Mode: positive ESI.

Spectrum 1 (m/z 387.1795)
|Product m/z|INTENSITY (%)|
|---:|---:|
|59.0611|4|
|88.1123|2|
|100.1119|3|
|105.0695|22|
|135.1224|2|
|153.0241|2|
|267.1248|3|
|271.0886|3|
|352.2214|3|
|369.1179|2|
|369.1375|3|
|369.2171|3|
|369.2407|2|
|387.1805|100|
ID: Tentative composition C22H27O6+. A better scan would help confirm this. tR 0.5 min.

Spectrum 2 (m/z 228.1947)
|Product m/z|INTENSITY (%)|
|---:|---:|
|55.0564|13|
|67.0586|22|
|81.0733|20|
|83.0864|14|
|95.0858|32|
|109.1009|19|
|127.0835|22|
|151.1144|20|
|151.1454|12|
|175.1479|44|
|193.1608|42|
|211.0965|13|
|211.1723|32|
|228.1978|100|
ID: Fragments with one fitting formula: 109.1009 C8H13+, 95.0858 C7H11+, 83.0864 C6H11+. tR 0.5 min.

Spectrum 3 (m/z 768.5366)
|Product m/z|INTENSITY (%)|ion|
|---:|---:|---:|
|376.2591|100|C21H34N3O3+|
|393.2858|70|C21H37N4O3+|
|751.5087|15|C42H67N6O6+ loss of NH3|
|768.5364|21|C42H70N7O6+ (precursor)|
ID: Tentative composition C42H70N7O6+. This ion alone may not settle the call. Confidence 0.53. tR 0.6 min.

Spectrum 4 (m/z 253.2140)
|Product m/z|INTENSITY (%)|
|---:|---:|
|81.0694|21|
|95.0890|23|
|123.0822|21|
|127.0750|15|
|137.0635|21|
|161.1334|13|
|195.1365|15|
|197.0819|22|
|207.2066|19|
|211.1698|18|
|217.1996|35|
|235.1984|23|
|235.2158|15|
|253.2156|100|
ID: Composition C16H29O2+; not identified further. A better scan would help confirm this. tR 0.7 min.

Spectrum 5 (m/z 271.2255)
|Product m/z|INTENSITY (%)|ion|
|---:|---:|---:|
|81.0718|9||
|95.0887|12||
|119.0844|7||
|123.1184|7||
|135.1198|7||
|211.1094|10||
|217.1947|20|C16H25+ loss of 3 H2O|
|235.2055|22|C16H27O+ loss of 2 H2O|
|239.0517|23||
|253.0619|9||
|253.2174|100|C16H29O2+ loss of H2O|
|254.0780|8||
|254.1886|7||
|271.2232|34||
ID: Likely formula C16H30O3 ([M+H]+, ion C16H31O3+). A better scan would help confirm this. Confidence 0.71. tR 0.7 min.
Chance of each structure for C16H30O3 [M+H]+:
- 0.17 10-keto palmitic acid, CCCCCCC(=O)CCCCCCCCC(=O)O
- 0.04 9-Oxohexadecanoic acid, CCCCCCCC(=O)CCCCCCCC(=O)O
- 0.04 8-Oxohexadecanoic acid, CCCCCCCCC(=O)CCCCCCC(=O)O
- 0.03 11-Oxohexadecanoic acid, CCCCCC(=O)CCCCCCCCCC(=O)O
- 0.72 something else

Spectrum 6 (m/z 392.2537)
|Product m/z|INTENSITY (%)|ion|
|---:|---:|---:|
|57.0731|5||
|207.1133|12|C11H15N2O2+|
|224.1398|11|C11H18N3O2+|
|290.1863|3|C16H24N3O2+|
|308.1970|59|C16H26N3O3+ loss of C5H8O|
|374.2440|53|C21H32N3O3+ loss of H2O|
|392.2538|100|C21H34N3O4+ (precursor)|
ID: Likely formula C21H33N3O4 ([M+H]+, ion C21H34N3O4+). Confidence 0.74. tR 0.8 min.
Chance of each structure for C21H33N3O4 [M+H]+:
- 0.19 CC(C)(C)C(=O)Nc1cc(NC(=O)C(C)(C)C)c(O)c(NC(=O)C(C)(C)C)c1 (in silico)
- 0.81 something else

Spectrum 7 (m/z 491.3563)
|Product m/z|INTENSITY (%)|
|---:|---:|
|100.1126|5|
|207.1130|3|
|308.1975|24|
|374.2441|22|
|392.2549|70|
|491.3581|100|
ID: Fragments with one fitting formula: 100.1126 C6H14N+. Tentative formulas, best first: C27H47N4O4+ (89% of fragment height). tR 0.8 min.

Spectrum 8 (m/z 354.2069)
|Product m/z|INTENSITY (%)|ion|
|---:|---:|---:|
|91.0553|13||
|105.0349|7||
|119.0859|86|C9H11+|
|145.1032|9||
|157.0981|4||
|171.1146|5||
|175.0738|13||
|201.0891|9||
|233.1332|7|C18H17+|
|291.1791|6||
|301.1611|3||
|319.1690|76|C22H23O2+ loss of H2O + NH3|
|337.1803|100|C22H25O3+ loss of NH3|
|354.2047|37|C22H28NO3+ (precursor)|
ID: Likely formula C22H24O3 ([M+NH4]+, ion C22H28NO3+). Confidence 0.84. tR 0.8 min.

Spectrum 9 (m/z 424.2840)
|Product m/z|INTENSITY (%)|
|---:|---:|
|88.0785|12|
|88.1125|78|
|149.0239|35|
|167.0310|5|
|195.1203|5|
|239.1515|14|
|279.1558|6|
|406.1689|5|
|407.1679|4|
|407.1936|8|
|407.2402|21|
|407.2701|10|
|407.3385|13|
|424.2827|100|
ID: Fragments with one fitting formula: 88.1125 C5H14N+. Tentative formulas, best first: C27H38NO3+ (37% of fragment height). tR 0.8 min.

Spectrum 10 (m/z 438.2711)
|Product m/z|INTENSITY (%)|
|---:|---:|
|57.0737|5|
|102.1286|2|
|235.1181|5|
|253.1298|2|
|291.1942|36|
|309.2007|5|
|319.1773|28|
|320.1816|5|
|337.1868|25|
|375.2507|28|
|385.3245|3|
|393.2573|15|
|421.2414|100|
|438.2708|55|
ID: Likely formula C21H32N4O5 ([M+NH4]+, ion C21H36N5O5+). tR 0.8 min.

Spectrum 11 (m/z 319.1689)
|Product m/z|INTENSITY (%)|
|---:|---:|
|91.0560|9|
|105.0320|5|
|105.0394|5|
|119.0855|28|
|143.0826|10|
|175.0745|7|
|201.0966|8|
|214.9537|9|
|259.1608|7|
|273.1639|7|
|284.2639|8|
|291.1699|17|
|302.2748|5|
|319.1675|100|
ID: Losses from the precursor: CH2O2 to 273.1639. Fragments with one fitting formula: 119.0855 C9H11+. tR 0.8 min.

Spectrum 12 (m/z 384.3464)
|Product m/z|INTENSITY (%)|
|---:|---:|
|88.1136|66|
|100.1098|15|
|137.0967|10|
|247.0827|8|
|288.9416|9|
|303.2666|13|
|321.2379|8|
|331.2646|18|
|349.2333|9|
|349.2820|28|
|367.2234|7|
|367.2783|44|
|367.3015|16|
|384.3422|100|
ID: Fragments with one fitting formula: 137.0967 C9H13O+. tR 0.9 min.

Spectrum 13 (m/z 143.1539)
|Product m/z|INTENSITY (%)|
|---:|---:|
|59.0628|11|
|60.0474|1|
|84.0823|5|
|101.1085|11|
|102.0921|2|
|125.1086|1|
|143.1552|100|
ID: Tentative composition C8H19N2+. The call may need more than this one scan. tR 0.9 min.

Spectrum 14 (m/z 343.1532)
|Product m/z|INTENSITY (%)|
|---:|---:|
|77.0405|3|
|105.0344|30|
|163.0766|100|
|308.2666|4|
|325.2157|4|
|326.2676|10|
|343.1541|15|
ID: Composition C20H23O5+; not identified further. A better scan would help confirm this. tR 0.9 min.

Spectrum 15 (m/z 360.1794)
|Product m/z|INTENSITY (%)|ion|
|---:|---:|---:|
|77.0407|2||
|105.0348|23||
|163.0756|100|C10H11O2+|
|343.1551|25|C20H23O5+ loss of NH3|
|360.1820|9|C20H26NO5+ (precursor)|
ID: [M+NH4]+ of C20H22O5; a weak lead is Di(propylene glycol) dibenzoate, CC(COCC(C)OC(=O)c1ccccc1)OC(=O)c1ccccc1 or something close to it. Confidence 0.58. tR 0.9 min.
Chance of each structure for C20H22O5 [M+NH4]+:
- 0.40 Di(propylene glycol) dibenzoate, CC(COCC(C)OC(=O)c1ccccc1)OC(=O)c1ccccc1
- 0.08 3-(3-benzoyloxypropoxy)propyl benzoate, O=C(OCCCOCCCOC(=O)c1ccccc1)c1ccccc1
- 0.04 2-(2-benzoyloxypropoxy)propyl benzoate, CC(COC(=O)c1ccccc1)OCC(C)OC(=O)c1ccccc1
- 0.03 2-(1-benzoyloxypropan-2-yloxy)propyl benzoate, CC(COC(=O)c1ccccc1)OC(C)COC(=O)c1ccccc1
- 0.45 something else

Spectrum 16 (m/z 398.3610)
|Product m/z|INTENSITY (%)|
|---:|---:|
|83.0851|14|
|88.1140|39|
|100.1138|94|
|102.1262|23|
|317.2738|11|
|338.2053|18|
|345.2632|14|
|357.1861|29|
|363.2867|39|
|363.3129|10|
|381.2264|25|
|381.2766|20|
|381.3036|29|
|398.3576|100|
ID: Tentative composition C24H48NO3+. tR 0.9 min.

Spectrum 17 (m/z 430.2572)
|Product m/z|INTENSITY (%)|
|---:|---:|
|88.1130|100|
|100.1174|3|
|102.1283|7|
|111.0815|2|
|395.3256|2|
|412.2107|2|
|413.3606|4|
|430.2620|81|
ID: Tentative formulas, best first: C25H36NO5+ (64% of fragment height). If C25H36NO5+: peaks explained: 102.1283 C6H16N+, 88.1130 C5H14N+. tR 0.9 min.

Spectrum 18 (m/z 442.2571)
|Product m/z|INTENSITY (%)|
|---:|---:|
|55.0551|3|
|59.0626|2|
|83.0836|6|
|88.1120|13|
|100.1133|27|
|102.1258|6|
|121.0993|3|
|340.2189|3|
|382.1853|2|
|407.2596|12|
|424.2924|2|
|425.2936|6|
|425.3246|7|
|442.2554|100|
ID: Fragments with one fitting formula: 88.1120 C5H14N+, 55.0551 C4H7+. tR 0.9 min.

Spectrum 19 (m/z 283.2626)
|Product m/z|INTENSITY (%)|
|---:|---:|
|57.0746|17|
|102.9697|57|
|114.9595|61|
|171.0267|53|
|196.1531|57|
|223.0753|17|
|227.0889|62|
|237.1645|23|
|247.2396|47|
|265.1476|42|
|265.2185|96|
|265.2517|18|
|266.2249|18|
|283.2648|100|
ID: Tentative composition C18H35O2+. tR 1.0 min.

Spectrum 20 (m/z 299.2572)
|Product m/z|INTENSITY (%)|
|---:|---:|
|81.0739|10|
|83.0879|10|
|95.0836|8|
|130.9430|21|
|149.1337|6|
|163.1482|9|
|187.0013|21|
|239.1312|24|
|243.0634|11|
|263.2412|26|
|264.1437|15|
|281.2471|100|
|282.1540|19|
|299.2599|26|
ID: Composition C18H35O3+; not identified further. A better scan would help confirm this. tR 1.0 min.

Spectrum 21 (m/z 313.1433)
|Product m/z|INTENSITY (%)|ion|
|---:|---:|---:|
|88.1140|3||
|91.0557|65||
|121.0307|9||
|149.0227|100|C8H5O3+|
|181.0768|2||
|183.1261|4||
|205.0847|40|C12H13O3+|
|205.1009|6|C16H13+|
|239.0727|6||
|253.1452|4||
|296.2590|3||
|313.1409|39|C19H21O4+ (precursor)|
ID: Likely Benzyl butyl phthalate, CCCCOC(=O)c1ccccc1C(=O)OCc1ccccc1 or a close isomer (C19H20O4, [M+H]+). Likely class: Benzene and substituted derivatives. A better scan would help confirm this. Confidence 0.74. tR 1.0 min.
Chance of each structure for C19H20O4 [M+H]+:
- 0.74 Benzyl butyl phthalate, CCCCOC(=O)c1ccccc1C(=O)OCc1ccccc1
- 0.26 something else

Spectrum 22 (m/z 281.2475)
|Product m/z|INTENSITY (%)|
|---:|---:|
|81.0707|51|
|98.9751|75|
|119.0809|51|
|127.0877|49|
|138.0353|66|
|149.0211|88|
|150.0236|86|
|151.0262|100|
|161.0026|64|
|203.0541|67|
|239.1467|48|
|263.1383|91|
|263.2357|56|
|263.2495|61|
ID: Fragments with one fitting formula: 81.0707 C6H9+. tR 1.0 min.

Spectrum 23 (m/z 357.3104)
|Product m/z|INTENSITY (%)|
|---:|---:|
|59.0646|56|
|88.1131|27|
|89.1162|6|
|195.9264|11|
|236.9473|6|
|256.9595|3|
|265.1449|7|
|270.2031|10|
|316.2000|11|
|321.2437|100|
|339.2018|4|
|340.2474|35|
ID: Tentative composition C20H41N2O3+. This ion alone may not settle the call. tR 1.1 min.

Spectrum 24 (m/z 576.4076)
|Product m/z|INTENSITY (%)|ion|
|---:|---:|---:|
|89.0599|1|C4H9O2+ (piece *CCOCCO)|
|133.0853|2|C6H13O3+ (piece *CCOCCOCCO)|
|165.0898|1||
|177.1100|1||
|209.1185|1||
|233.1860|3||
|277.2149|4|C18H29O2+ (piece *CCOCCOc1ccc(C(C)(C)CC(C)(C)C)cc1)|
|321.2402|1||
|321.2574|1||
|447.2571|4|C22H39O9+ (piece *c1ccc(OCCOCCOCCOCCOCCOCCOCCOCCO)cc1)|
|515.3648|1||
|559.3810|22|C30H55O9+ loss of NH3|
|574.5509|1||
|576.4077|100|C30H58NO9+ (precursor)|
ID: Likely Anapoe-X-114, CC(C)(C)CC(C)(C)c1ccc(OCCOCCOCCOCCOCCOCCOCCOCCO)cc1 (C30H54O9, [M+NH4]+). Likely class: Benzene and substituted derivatives. Confidence 0.72. tR 1.1 min.
Chance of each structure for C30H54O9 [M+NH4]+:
- 0.72 Anapoe-X-114, CC(C)(C)CC(C)(C)c1ccc(OCCOCCOCCOCCOCCOCCOCCOCCO)cc1
- 0.05 CCCCCCCCc1ccc(OCCOCCOCCOCCOCCOCCOCCOCCO)cc1
- 0.23 something else

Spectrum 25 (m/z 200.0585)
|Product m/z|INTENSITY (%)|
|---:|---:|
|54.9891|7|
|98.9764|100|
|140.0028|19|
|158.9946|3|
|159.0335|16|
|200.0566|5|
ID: Probably not a sample metabolite as such: calcium adduct ion, CaC7H14NO3+. Confidence 0.58. tR 1.1 min.

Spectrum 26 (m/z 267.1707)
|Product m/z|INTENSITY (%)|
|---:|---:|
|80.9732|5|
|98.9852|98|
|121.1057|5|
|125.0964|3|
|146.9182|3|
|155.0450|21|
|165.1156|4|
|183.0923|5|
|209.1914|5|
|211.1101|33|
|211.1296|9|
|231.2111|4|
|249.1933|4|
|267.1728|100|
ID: Composition C12H28O4P+; not identified further. A better scan would help confirm this. tR 1.1 min.

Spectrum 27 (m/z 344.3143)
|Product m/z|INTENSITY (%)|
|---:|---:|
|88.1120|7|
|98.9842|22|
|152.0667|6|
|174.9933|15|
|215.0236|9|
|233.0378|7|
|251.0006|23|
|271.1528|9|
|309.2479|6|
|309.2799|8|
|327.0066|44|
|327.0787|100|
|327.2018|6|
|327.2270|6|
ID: Tentative composition C20H42NO3+. Some main peaks are unassigned, so the spectrum may be mixed. tR 1.1 min.

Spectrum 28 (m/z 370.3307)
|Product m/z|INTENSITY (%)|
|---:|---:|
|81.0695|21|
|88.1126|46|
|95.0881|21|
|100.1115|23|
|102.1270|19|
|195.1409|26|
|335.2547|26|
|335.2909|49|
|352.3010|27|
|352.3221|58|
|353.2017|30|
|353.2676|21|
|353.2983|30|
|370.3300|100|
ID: Composition C22H44NO3+; not identified further. tR 1.1 min.

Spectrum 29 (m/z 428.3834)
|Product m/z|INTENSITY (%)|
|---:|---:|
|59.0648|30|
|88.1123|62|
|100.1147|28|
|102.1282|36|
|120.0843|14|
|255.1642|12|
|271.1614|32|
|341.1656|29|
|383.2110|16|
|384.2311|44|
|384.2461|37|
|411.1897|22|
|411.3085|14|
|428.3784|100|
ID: Fragments with one fitting formula: 102.1282 C6H16N+, 88.1123 C5H14N+. tR 1.2 min.

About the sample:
Organism or sample type: Mus musculus
This injection: enos background: +/+; health: diabetic; material: kidney; genotype: db/db
Dataset: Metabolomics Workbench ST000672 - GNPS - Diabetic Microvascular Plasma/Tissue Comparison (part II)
